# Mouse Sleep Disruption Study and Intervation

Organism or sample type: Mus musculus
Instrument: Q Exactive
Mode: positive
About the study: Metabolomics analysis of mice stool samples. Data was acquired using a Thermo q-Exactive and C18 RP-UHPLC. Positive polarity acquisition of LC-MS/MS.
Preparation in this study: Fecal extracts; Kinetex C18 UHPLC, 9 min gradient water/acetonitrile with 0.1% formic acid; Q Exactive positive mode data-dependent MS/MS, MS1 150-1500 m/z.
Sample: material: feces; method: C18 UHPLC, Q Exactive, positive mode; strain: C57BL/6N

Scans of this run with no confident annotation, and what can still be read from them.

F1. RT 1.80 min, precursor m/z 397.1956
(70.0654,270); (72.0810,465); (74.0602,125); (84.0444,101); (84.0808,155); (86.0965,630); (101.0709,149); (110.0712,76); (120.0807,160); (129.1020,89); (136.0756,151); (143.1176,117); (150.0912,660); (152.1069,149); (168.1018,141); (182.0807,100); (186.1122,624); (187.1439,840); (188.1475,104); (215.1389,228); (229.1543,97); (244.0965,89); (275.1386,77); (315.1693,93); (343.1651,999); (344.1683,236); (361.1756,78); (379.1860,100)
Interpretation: Likely formula C19H28N2O7 ([M+H]+, ion C19H29N2O7+).
Fragment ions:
  70.0654 C4H8N+
  72.0810 C4H10N+
  74.0602 C3H8NO+
  84.0444 C4H6NO+
  84.0808 C5H10N+
  86.0965 C5H12N+
  101.0709 C4H9N2O+
  136.0756 C8H10NO+
  143.1176 C7H15N2O+
  150.0912 C9H12NO+
  152.1069 C9H14NO+
  168.1018 C9H14NO2+
  182.0807 C9H12NO3+
  186.1122 C9H16NO3+
  187.1439 C9H19N2O2+
  215.1389 C10H19N2O3+ (C9H10O4 lost)
  229.1543 C11H21N2O3+ (C8H8O4 lost)
  275.1386 C15H19N2O3+ (C4H10O4 lost)
  315.1693 C18H23N2O3+ (CH6O4 lost)
  343.1651 C19H23N2O4+ (3 H2O lost)
  361.1756 C19H25N2O5+ (2 H2O lost)
  379.1860 C19H27N2O6+ (H2O lost)

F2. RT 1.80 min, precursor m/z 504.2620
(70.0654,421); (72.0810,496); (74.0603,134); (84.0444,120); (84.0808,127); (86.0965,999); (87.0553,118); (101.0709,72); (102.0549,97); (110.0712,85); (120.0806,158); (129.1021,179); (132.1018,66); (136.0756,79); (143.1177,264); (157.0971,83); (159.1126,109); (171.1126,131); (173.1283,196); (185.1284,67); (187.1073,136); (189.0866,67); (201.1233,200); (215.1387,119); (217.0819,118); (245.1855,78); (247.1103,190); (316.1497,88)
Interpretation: Ion formula probably C21H38N5O9+.
Fragment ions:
  70.0654 C4H8N+
  72.0810 C4H10N+
  74.0603 C3H8NO+
  84.0444 C4H6NO+
  84.0808 C5H10N+
  86.0965 C5H12N+
  87.0553 C3H7N2O+
  101.0709 C4H9N2O+
  102.0549 C4H8NO2+
  110.0712 C5H8N3+
  132.1018 C6H14NO2+
  136.0756 C8H10NO+
  143.1177 C7H15N2O+
  157.0971 C7H13N2O2+
  159.1126 C7H15N2O2+
  171.1126 C8H15N2O2+
  173.1283 C8H17N2O2+
  185.1284 C9H17N2O2+
  187.1073 C8H15N2O3+
  189.0866 C7H13N2O4+
  201.1233 C9H17N2O3+
  215.1387 C10H19N2O3+
  217.0819 C8H13N2O5+
  245.1855 C12H25N2O3+
  316.1497 C13H22N3O6+ (C8H16N2O3 lost)

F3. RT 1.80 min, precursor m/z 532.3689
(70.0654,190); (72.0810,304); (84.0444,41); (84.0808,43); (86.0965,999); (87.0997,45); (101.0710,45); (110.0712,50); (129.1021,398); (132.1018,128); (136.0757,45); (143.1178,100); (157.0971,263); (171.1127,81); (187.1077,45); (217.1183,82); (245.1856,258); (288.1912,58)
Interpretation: Small ions: 86.0965 C5H12N+, 72.0810 C4H10N+, 70.0654 C4H8N+.

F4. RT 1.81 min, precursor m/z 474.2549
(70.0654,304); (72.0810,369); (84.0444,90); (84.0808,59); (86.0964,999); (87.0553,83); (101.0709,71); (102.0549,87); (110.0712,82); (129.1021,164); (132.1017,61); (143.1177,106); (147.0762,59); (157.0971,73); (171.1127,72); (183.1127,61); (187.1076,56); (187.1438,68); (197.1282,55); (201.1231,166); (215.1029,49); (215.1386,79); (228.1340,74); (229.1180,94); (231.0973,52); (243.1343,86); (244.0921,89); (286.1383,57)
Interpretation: Likely formula C20H35N5O8 ([M+H]+, ion C20H36N5O8+). A better scan would help confirm this.
Fragment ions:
  70.0654 C4H8N+
  72.0810 C4H10N+
  84.0444 C4H6NO+
  84.0808 C5H10N+
  86.0964 C5H12N+
  87.0553 C3H7N2O+
  101.0709 C4H9N2O+
  102.0549 C4H8NO2+
  110.0712 C5H8N3+
  132.1017 C6H14NO2+
  143.1177 C7H15N2O+
  147.0762 C5H11N2O3+
  157.0971 C7H13N2O2+
  171.1127 C8H15N2O2+
  183.1127 C9H15N2O2+
  187.1076 C8H15N2O3+
  187.1438 C9H19N2O2+
  197.1282 C10H17N2O2+
  201.1231 C9H17N2O3+
  215.1029 C9H15N2O4+
  215.1386 C10H19N2O3+
  228.1340 C10H18N3O3+
  229.1180 C10H17N2O4+
  231.0973 C9H15N2O5+
  243.1343 C11H19N2O4+
  244.0921 C9H14N3O5+
  286.1383 C12H20N3O5+ (C8H16N2O3 lost)

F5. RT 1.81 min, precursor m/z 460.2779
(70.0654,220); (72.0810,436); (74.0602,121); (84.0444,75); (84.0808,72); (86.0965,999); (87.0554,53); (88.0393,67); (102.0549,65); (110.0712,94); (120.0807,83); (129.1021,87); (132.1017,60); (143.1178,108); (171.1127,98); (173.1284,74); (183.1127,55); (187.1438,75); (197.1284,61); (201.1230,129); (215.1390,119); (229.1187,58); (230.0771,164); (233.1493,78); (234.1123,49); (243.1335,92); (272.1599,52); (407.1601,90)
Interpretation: Ion formula probably C20H38N5O7+.
Fragment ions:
  70.0654 C4H8N+
  72.0810 C4H10N+
  74.0602 C3H8NO+
  84.0444 C4H6NO+
  84.0808 C5H10N+
  86.0965 C5H12N+
  87.0554 C3H7N2O+
  88.0393 C3H6NO2+
  102.0549 C4H8NO2+
  110.0712 C5H8N3+
  132.1017 C6H14NO2+
  143.1178 C7H15N2O+
  171.1127 C8H15N2O2+
  173.1284 C8H17N2O2+
  183.1127 C9H15N2O2+
  187.1438 C9H19N2O2+
  197.1284 C10H17N2O2+
  201.1230 C9H17N2O3+
  215.1390 C10H19N2O3+
  229.1187 C10H17N2O4+
  230.0771 C8H12N3O5+
  233.1493 C10H21N2O4+
  234.1123 C13H16NO3+
  243.1335 C11H19N2O4+
  272.1599 C12H22N3O4+ (C8H16N2O3 lost)

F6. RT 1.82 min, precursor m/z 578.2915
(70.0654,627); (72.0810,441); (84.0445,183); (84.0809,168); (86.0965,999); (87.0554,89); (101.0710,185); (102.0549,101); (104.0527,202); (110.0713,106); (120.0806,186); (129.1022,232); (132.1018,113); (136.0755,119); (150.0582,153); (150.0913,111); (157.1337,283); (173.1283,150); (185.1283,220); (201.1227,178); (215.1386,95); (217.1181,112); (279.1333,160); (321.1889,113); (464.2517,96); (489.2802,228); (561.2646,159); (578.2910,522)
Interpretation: Likely formula C24H41N7O8 ([M+Na]+, ion C24H41N7NaO8+). This ion alone may not settle the call.
Fragment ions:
  70.0654 C4H8N+
  72.0810 C4H10N+
  84.0445 C4H6NO+
  84.0809 C5H10N+
  86.0965 C5H12N+
  87.0554 C3H7N2O+
  101.0710 C4H9N2O+
  102.0549 C4H8NO2+
  110.0713 C5H8N3+
  132.1018 C6H14NO2+
  136.0755 C8H10NO+
  150.0913 C9H12NO+
  157.1337 C8H17N2O+
  173.1283 C8H17N2O2+
  185.1283 C9H17N2O2+
  201.1227 C9H17N2O3+
  215.1386 C10H19N2O3+
  464.2517 C22H34N5O6+ (C2H7N2NaO2 lost)
  561.2646 C24H38N6NaO8+ (NH3 lost)
  578.2910 C24H41N7NaO8+ precursor

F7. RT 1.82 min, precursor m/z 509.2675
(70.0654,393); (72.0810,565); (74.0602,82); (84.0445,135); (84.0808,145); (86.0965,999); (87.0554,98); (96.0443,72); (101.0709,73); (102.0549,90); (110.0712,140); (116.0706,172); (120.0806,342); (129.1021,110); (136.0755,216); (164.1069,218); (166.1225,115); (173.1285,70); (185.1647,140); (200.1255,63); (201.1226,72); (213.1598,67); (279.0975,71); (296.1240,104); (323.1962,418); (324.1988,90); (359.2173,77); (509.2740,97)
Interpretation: Likely formula C21H38N6O7 ([M+Na]+, ion C21H38N6NaO7+). This ion alone may not settle the call.
Fragment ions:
  70.0654 C4H8N+
  72.0810 C4H10N+
  74.0602 C3H8NO+
  84.0445 C4H6NO+
  84.0808 C5H10N+
  86.0965 C5H12N+
  87.0554 C3H7N2O+
  96.0443 C5H6NO+
  101.0709 C4H9N2O+
  102.0549 C4H8NO2+
  110.0712 C5H8N3+
  116.0706 C5H10NO2+
  136.0755 C8H10NO+
  164.1069 C10H14NO+
  166.1225 C10H16NO+
  173.1285 C8H17N2O2+
  185.1647 C10H21N2O+
  200.1255 C8H19NNaO3+
  201.1226 C9H17N2O3+
  509.2740 C21H38N6NaO7+ precursor

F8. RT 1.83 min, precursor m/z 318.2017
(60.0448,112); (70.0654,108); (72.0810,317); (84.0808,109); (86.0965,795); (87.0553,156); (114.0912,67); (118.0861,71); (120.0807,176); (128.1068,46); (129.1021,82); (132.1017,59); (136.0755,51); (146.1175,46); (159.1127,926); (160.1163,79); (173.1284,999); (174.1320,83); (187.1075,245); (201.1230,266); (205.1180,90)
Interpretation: [M+H]+ of C14H27N3O5; a weak lead is Ser-Val-Leu, CC(C)CC(NC(=O)C(NC(=O)C(N)CO)C(C)C)C(=O)O or something close to it. Likely class: Carboxylic acids and derivatives.
Structure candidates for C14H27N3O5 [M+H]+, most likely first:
  Ser-Val-Ile, CCC(C)C(NC(=O)C(NC(=O)C(N)CO)C(C)C)C(=O)O, p=0.20
  Ser-Val-Leu, CC(C)CC(NC(=O)C(NC(=O)C(N)CO)C(C)C)C(=O)O, p=0.15
  Ser-Leu-Val, CC(C)CC(NC(=O)C(N)CO)C(=O)NC(C(=O)O)C(C)C, p=0.07
  not listed, p=0.58
Fragment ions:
  60.0448 C2H6NO+
  70.0654 C4H8N+
  72.0810 C4H10N+
  84.0808 C5H10N+
  86.0965 C5H12N+
  87.0553 C3H7N2O+
  114.0912 C6H12NO+
  118.0861 C5H12NO2+
  128.1068 C7H14NO+ (C7H14N2O4 lost)
  132.1017 C6H14NO2+ (C8H14N2O3 lost)
  136.0755 C8H10NO+ (C6H18N2O4 lost)
  146.1175 C7H16NO2+ (C7H12N2O3 lost)
  159.1127 C7H15N2O2+ (C7H13NO3 lost)
  173.1284 C8H17N2O2+ (C6H11NO3 lost)
  187.1075 C8H15N2O3+ (C6H13NO2 lost)
  201.1230 C9H17N2O3+ (C5H11NO2 lost)
  205.1180 C8H17N2O4+ (C6H11NO lost)

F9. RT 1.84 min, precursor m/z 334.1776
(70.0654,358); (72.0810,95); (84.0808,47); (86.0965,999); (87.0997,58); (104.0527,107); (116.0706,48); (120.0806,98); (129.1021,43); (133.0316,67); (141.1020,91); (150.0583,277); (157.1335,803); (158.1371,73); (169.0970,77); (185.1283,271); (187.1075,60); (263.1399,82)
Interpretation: Likely formula C14H27N3O4S ([M+H]+, ion C14H28N3O4S+). A better scan would help confirm this.
Structure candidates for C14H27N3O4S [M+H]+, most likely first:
  Ala-Ile-Met, CCC(C)C(NC(=O)C(C)N)C(=O)NC(CCSC)C(=O)O, p=0.29
  Ala-Leu-Met, CSCCC(NC(=O)C(CC(C)C)NC(=O)C(C)N)C(=O)O, p=0.07
  not listed, p=0.64
Fragment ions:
  70.0654 C4H8N+
  72.0810 C4H10N+
  84.0808 C5H10N+
  86.0965 C5H12N+
  104.0527 C4H10NS+
  116.0706 C5H10NO2+
  133.0316 C5H9O2S+
  141.1020 C7H13N2O+ (C7H15NO3S lost)
  150.0583 C5H12NO2S+ (C9H16N2O2 lost)
  157.1335 C8H17N2O+ (C6H11NO3S lost)
  169.0970 C8H13N2O2+ (C6H15NO2S lost)
  185.1283 C9H17N2O2+ (C5H11NO2S lost)
  187.1075 C8H15N2O3+ (C6H13NOS lost)

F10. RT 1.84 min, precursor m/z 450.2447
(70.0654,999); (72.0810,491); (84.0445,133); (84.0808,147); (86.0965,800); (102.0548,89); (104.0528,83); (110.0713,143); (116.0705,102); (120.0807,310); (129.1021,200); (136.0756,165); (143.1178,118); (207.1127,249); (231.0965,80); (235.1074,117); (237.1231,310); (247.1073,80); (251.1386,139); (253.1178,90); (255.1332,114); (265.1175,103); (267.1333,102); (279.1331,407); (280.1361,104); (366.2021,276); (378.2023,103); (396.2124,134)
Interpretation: Losses from the precursor: 3 H2O to 396.2124. Small ions: 116.0705 C5H10NO2+, 102.0548 C4H8NO2+, 86.0965 C5H12N+, 84.0808 C5H10N+, 84.0445 C4H6NO+, 72.0810 C4H10N+, 70.0654 C4H8N+.

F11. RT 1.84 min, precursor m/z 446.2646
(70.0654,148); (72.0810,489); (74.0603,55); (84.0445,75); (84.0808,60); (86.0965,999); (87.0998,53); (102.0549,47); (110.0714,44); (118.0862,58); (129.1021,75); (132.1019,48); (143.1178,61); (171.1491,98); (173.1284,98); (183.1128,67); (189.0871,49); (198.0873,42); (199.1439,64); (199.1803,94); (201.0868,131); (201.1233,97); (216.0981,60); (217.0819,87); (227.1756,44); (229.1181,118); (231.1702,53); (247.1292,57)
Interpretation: Ion formula probably C19H36N5O7+.
Fragment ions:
  70.0654 C4H8N+
  72.0810 C4H10N+
  74.0603 C3H8NO+
  84.0445 C4H6NO+
  84.0808 C5H10N+
  86.0965 C5H12N+
  102.0549 C4H8NO2+
  110.0714 C5H8N3+
  118.0862 C5H12NO2+
  132.1019 C6H14NO2+
  143.1178 C7H15N2O+
  171.1491 C9H19N2O+
  173.1284 C8H17N2O2+
  183.1128 C9H15N2O2+
  189.0871 C7H13N2O4+
  198.0873 C8H12N3O3+
  199.1439 C10H19N2O2+
  199.1803 C11H23N2O+
  201.0868 C8H13N2O4+
  201.1233 C9H17N2O3+
  216.0981 C8H14N3O4+
  217.0819 C8H13N2O5+
  227.1756 C12H23N2O2+
  229.1181 C10H17N2O4+
  231.1702 C11H23N2O3+
  247.1292 C10H19N2O5+ (C9H17N3O2 lost)

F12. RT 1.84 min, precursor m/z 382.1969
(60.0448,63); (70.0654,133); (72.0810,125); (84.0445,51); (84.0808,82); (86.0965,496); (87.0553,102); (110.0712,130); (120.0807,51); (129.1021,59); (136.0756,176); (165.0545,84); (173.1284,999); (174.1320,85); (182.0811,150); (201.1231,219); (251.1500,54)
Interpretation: Likely formula C18H27N3O6 ([M+H]+, ion C18H28N3O6+).
Structure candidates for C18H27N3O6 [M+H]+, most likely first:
  Ser-Leu-Tyr, CC(C)CC(NC(=O)C(N)CO)C(=O)NC(Cc1ccc(O)cc1)C(=O)O, p=0.30
  Ser-Ile-Tyr, CCC(C)C(NC(=O)C(N)CO)C(=O)NC(Cc1ccc(O)cc1)C(=O)O, p=0.12
  not listed, p=0.58
Fragment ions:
  60.0448 C2H6NO+
  70.0654 C4H8N+
  72.0810 C4H10N+
  84.0445 C4H6NO+
  84.0808 C5H10N+
  86.0965 C5H12N+
  87.0553 C3H7N2O+
  110.0712 C5H8N3+
  136.0756 C8H10NO+
  165.0545 C9H9O3+
  173.1284 C8H17N2O2+
  182.0811 C9H12NO3+
  201.1231 C9H17N2O3+ (C9H11NO3 lost)
  251.1500 C11H23O6+ (C7H5N3 lost)

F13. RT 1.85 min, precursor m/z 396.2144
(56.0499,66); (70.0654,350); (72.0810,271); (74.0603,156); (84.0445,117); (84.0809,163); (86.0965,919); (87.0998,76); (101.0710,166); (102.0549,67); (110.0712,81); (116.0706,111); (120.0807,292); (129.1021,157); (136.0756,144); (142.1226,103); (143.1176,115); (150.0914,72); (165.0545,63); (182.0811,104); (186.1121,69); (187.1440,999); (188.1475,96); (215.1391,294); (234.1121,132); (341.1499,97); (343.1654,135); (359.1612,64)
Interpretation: Likely formula C19H29N3O6 ([M+H]+, ion C19H30N3O6+).
Structure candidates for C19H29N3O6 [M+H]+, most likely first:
  Leu-Thr-Tyr, CC(C)CC(N)C(=O)NC(C(=O)NC(Cc1ccc(O)cc1)C(=O)O)C(C)O, p=0.05
  Thr-Ile-Tyr, CCC(C)C(NC(=O)C(N)C(C)O)C(=O)NC(Cc1ccc(O)cc1)C(=O)O, p=0.03
  Ile-Thr-Tyr, CCC(C)C(N)C(=O)NC(C(=O)NC(Cc1ccc(O)cc1)C(=O)O)C(C)O, p=0.03
  not listed, p=0.89
Fragment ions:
  56.0499 C3H6N+
  70.0654 C4H8N+
  72.0810 C4H10N+
  74.0603 C3H8NO+
  84.0445 C4H6NO+
  84.0809 C5H10N+
  86.0965 C5H12N+
  101.0710 C4H9N2O+
  102.0549 C4H8NO2+
  110.0712 C5H8N3+
  116.0706 C5H10NO2+
  136.0756 C8H10NO+
  142.1226 C8H16NO+
  143.1176 C7H15N2O+
  150.0914 C9H12NO+
  165.0545 C9H9O3+
  182.0811 C9H12NO3+
  186.1121 C9H16NO3+
  187.1440 C9H19N2O2+
  215.1391 C10H19N2O3+ (C9H11NO3 lost)
  234.1121 C13H16NO3+ (C6H14N2O3 lost)
  343.1654 C19H23N2O4+ (2 H2O + NH3 lost)

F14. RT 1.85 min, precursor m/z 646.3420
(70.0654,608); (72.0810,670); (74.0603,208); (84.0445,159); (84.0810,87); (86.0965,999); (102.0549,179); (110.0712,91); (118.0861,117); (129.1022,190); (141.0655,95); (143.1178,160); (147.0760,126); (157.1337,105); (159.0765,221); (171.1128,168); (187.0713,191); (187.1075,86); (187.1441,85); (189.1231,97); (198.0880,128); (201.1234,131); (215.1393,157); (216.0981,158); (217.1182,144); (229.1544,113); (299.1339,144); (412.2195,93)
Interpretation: Small ions: 118.0861 C5H12NO2+, 102.0549 C4H8NO2+, 86.0965 C5H12N+, 84.0810 C5H10N+, 84.0445 C4H6NO+, 74.0603 C3H8NO+, 72.0810 C4H10N+, 70.0654 C4H8N+.

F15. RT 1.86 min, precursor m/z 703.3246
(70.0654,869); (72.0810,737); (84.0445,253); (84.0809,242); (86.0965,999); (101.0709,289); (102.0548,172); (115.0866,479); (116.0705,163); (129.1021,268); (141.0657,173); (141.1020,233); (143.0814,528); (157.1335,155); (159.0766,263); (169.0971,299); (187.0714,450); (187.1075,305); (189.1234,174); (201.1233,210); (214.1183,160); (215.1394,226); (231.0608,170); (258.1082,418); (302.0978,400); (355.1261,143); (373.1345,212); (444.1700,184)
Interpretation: Small ions: 116.0705 C5H10NO2+, 115.0866 C5H11N2O+, 102.0548 C4H8NO2+, 101.0709 C4H9N2O+, 86.0965 C5H12N+, 84.0809 C5H10N+, 84.0445 C4H6NO+, 72.0810 C4H10N+, 70.0654 C4H8N+.

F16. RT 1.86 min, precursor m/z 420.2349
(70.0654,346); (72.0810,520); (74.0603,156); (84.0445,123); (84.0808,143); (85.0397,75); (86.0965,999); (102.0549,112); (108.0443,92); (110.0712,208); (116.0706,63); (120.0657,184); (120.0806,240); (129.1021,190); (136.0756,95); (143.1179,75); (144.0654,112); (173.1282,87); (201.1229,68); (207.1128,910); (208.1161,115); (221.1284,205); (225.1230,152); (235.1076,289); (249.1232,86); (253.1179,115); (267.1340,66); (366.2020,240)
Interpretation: Losses from the precursor: 3 H2O to 366.2020. Small ions: 144.0654 C6H10NO3+, 116.0706 C5H10NO2+, 102.0549 C4H8NO2+, 86.0965 C5H12N+, 85.0397 C3H5N2O+, 84.0808 C5H10N+, 84.0445 C4H6NO+, 74.0603 C3H8NO+, 72.0810 C4H10N+, 70.0654 C4H8N+.

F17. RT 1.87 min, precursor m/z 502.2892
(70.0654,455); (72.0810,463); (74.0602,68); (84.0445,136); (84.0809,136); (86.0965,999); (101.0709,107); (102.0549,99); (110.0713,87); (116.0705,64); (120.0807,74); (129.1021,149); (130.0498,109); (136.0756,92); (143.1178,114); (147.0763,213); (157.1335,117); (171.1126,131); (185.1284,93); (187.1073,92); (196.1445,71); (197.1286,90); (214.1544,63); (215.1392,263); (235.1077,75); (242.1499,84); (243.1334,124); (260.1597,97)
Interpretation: Ion formula probably C22H40N5O8+.
Fragment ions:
  70.0654 C4H8N+
  72.0810 C4H10N+
  74.0602 C3H8NO+
  84.0445 C4H6NO+
  84.0809 C5H10N+
  86.0965 C5H12N+
  101.0709 C4H9N2O+
  102.0549 C4H8NO2+
  110.0713 C5H8N3+
  116.0705 C5H10NO2+
  130.0498 C5H8NO3+
  136.0756 C8H10NO+
  143.1178 C7H15N2O+
  147.0763 C5H11N2O3+
  157.1335 C8H17N2O+
  171.1126 C8H15N2O2+
  185.1284 C9H17N2O2+
  187.1073 C8H15N2O3+
  196.1445 C10H18N3O+
  197.1286 C10H17N2O2+
  214.1544 C10H20N3O2+
  215.1392 C10H19N2O3+
  235.1077 C12H15N2O3+
  242.1499 C11H20N3O3+
  243.1334 C11H19N2O4+
  260.1597 C11H22N3O4+

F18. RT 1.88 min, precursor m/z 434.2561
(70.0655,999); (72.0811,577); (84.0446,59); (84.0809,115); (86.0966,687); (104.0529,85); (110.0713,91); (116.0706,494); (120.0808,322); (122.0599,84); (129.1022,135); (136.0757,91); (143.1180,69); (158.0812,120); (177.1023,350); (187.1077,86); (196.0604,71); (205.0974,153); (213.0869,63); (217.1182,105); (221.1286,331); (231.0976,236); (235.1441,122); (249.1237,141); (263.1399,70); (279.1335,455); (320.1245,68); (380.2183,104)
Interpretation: Ion formula probably C18H36N5O7+. This ion alone may not settle the call.
Fragment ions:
  70.0655 C4H8N+
  72.0811 C4H10N+
  84.0446 C4H6NO+
  84.0809 C5H10N+
  86.0966 C5H12N+
  110.0713 C5H8N3+
  116.0706 C5H10NO2+
  122.0599 C7H8NO+
  136.0757 C8H10NO+
  143.1180 C7H15N2O+
  158.0812 C7H12NO3+
  177.1023 C10H13N2O+
  187.1077 C8H15N2O3+
  205.0974 C11H13N2O2+
  213.0869 C9H13N2O4+
  217.1182 C9H17N2O4+
  221.1286 C12H17N2O2+
  231.0976 C9H15N2O5+
  235.1441 C13H19N2O2+ (C5H17N3O5 lost)

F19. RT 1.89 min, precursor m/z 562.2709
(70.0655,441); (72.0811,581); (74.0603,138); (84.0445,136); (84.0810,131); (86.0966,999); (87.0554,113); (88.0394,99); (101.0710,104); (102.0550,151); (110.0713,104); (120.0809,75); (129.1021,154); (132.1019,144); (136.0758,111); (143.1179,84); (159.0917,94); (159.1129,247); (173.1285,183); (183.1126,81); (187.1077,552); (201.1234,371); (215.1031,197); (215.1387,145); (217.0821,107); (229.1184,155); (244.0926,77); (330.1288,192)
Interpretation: Ion formula probably C23H40N5O11+.
Fragment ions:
  70.0655 C4H8N+
  72.0811 C4H10N+
  74.0603 C3H8NO+
  84.0445 C4H6NO+
  84.0810 C5H10N+
  86.0966 C5H12N+
  87.0554 C3H7N2O+
  88.0394 C3H6NO2+
  101.0710 C4H9N2O+
  102.0550 C4H8NO2+
  110.0713 C5H8N3+
  132.1019 C6H14NO2+
  136.0758 C8H10NO+
  143.1179 C7H15N2O+
  159.0917 C10H11N2+
  159.1129 C7H15N2O2+
  173.1285 C8H17N2O2+
  183.1126 C9H15N2O2+
  187.1077 C8H15N2O3+
  201.1234 C9H17N2O3+
  215.1031 C9H15N2O4+
  215.1387 C10H19N2O3+
  217.0821 C8H13N2O5+
  229.1184 C10H17N2O4+
  244.0926 C9H14N3O5+
  330.1288 C13H20N3O7+
